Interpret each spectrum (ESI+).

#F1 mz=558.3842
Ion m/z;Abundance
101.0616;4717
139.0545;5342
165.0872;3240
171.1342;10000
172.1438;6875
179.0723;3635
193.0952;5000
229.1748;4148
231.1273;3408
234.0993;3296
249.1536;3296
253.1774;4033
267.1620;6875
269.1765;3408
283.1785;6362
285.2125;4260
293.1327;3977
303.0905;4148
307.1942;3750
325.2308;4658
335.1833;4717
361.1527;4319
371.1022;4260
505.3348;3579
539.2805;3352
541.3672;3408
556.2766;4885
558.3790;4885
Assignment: The ion is C26H56NO11+. A better scan would help confirm this. RT 5.0 min.

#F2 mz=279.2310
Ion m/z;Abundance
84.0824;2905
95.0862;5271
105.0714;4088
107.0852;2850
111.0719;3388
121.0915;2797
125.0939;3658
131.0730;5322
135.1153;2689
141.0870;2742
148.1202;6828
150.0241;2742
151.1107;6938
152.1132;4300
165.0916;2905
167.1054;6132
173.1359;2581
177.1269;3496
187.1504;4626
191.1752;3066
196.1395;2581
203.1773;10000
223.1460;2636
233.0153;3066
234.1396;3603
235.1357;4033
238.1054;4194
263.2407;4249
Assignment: Fragments with one fitting formula: 107.0852 C8H11+, 95.0862 C7H11+. No formula scored well. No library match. RT 5.6 min.

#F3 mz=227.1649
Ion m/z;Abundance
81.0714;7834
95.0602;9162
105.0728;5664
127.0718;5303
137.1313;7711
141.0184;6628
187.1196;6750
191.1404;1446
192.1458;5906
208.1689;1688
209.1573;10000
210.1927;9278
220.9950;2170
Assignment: Ion formula probably C13H23O3+. A better scan would help confirm this. RT 5.3 min.

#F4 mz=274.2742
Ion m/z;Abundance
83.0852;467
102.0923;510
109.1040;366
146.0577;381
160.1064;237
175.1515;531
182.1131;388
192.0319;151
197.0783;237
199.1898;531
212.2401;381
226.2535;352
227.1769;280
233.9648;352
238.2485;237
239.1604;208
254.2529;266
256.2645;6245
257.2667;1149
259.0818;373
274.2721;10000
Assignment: Ion C16H36NO2+, likely [M+H]+ of C16H35NO2; structure open. A better scan would help confirm this. (p = 0.84). RT 5.2 min.
Annotated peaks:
274.2721 = C16H36NO2+ (precursor)
256.2645 = C16H34NO+ loss of H2O
226.2535 = C15H32N+ loss of CH4O2
102.0923 = C5H12NO+
83.0852 = C6H11+

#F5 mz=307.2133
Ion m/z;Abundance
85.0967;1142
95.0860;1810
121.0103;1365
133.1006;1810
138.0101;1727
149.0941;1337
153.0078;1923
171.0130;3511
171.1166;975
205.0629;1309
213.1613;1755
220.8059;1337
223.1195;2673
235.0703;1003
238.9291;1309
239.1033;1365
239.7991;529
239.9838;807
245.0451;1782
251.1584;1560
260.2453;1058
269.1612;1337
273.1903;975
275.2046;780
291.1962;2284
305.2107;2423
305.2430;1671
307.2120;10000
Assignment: Fragments with one fitting formula: 171.1166 C13H15+, 133.1006 C10H13+, 95.0860 C7H11+. No formula scored well. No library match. RT 5.6 min.

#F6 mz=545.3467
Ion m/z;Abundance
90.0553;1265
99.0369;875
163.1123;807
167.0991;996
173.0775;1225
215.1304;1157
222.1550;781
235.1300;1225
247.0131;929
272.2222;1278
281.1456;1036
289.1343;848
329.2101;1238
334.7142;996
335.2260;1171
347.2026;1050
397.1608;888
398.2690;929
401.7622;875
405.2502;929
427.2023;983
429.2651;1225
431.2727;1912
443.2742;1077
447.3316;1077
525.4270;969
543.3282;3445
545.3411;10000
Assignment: Fragments with one fitting formula: 163.1123 C11H15O+, 90.0553 C3H8NO2+. No formula scored well. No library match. RT 5.8 min.

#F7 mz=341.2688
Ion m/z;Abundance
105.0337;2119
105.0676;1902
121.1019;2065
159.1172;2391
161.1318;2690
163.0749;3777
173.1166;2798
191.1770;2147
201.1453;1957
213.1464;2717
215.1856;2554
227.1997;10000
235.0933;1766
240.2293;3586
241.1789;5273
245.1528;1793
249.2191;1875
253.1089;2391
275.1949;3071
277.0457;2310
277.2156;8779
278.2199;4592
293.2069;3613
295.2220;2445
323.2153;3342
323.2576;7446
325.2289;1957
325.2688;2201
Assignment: The ion is C20H37O4+. RT 5.1 min.

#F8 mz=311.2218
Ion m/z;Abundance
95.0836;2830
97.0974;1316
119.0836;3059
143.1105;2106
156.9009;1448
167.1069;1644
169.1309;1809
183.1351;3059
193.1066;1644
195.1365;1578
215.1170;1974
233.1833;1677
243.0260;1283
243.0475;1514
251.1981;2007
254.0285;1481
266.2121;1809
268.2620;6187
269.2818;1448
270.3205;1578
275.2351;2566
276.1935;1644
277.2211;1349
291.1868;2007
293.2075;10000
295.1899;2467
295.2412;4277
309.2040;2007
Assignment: Ion formula probably C18H31O4+. Much of the strong signal is not assigned to this ion. RT 5.6 min.

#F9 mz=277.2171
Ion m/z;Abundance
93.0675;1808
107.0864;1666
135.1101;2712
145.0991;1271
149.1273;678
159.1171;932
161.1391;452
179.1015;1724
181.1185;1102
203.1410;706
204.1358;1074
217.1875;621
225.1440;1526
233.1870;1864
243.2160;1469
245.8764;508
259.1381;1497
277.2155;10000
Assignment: Ion formula probably C18H29O2+. A better scan would help confirm this. RT 5.4 min.

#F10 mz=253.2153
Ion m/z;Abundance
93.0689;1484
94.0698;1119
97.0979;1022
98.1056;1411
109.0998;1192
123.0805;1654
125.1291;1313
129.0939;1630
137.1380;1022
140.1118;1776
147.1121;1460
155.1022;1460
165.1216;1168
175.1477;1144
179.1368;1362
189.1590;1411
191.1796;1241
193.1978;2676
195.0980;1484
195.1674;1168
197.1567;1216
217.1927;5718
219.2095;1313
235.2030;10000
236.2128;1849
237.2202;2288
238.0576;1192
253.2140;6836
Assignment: Ion C16H29O2+, likely [M+H]+ of C16H28O2; structure open. RT 5.7 min.

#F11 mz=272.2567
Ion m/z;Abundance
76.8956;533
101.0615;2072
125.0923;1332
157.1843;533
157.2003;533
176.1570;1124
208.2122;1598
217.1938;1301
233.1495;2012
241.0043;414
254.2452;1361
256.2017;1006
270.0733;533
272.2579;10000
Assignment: The ion is C16H34NO2+. A better scan would help confirm this. RT 4.9 min.

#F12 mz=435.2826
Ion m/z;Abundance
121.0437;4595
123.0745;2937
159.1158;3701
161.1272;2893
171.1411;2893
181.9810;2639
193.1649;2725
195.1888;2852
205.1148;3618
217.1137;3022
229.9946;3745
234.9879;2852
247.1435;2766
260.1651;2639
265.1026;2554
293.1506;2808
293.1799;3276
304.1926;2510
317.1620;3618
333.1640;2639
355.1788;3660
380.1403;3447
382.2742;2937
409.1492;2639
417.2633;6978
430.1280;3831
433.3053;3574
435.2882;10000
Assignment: Ion formula probably C24H39N2O5+. A better scan would help confirm this. Much of the strong signal is not assigned to this ion. RT 5.3 min.

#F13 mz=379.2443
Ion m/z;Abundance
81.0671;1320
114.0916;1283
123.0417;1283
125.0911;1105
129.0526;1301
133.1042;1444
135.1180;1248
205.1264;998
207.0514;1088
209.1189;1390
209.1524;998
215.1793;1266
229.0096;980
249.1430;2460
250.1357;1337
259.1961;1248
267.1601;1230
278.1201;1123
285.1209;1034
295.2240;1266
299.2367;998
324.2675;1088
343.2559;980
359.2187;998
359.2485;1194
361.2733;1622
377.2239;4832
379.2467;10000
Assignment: Ion formula probably C20H36NaO5+. This ion alone may not settle the call. RT 5.5 min.

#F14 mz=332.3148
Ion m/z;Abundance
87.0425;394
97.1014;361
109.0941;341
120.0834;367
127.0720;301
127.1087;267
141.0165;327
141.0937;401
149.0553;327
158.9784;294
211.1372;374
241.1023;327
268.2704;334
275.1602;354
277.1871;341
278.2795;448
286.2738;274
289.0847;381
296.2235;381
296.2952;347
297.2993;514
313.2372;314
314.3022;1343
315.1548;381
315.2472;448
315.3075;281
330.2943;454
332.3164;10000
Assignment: Ion formula probably C19H42NO3+. RT 5.6 min.

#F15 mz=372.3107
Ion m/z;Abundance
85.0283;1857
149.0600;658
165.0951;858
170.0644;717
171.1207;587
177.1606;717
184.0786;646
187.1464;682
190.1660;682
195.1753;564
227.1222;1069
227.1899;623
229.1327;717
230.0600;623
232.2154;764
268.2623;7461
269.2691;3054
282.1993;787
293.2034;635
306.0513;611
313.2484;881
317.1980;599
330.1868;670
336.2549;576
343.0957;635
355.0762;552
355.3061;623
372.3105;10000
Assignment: Ion formula probably C21H42NO4+. (p = 0.68). RT 5.6 min.
Annotated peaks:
372.3105 = C21H42NO4+ (precursor)
268.2623 = C17H34NO+
195.1753 = C13H23O+
187.1464 = C14H19+
149.0600 = C9H9O2+
85.0283 = C4H5O2+

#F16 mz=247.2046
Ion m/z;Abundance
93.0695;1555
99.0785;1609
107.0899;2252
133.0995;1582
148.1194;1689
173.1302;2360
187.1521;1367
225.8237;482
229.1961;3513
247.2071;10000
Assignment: Ion formula probably C17H27O+. RT 5.8 min.

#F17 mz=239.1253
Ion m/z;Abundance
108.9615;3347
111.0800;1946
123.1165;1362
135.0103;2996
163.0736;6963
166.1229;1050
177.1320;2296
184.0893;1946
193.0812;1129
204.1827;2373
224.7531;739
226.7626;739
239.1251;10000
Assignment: Ion formula probably C11H20NaO4+. RT 4.9 min.

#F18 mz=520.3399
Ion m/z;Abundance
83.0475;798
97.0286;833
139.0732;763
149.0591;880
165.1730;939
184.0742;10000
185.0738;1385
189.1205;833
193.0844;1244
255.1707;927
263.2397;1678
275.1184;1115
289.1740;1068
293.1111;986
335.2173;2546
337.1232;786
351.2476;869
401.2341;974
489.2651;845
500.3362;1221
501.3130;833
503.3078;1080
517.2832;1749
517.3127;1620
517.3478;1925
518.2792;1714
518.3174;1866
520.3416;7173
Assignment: A weak lead: LPC 18:2, C26H50NO7P, [M+H]+. RT 5.6 min.

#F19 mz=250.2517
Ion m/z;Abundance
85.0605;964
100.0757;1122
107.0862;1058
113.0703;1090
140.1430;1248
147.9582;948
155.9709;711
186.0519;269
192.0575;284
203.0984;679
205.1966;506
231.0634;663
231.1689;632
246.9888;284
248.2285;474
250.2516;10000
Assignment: Ion formula probably C17H32N+. A better scan would help confirm this. RT 4.9 min.

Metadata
Species: Homo sapiens
Instrument: maXis
Study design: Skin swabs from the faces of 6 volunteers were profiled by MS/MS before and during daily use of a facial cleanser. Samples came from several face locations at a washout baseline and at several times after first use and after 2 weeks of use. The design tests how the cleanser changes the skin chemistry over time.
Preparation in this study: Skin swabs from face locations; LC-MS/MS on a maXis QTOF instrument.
This injection: treatment: no cleanser (washout, water only); material: facial skin swab; time: end of washout, week 4
Dataset: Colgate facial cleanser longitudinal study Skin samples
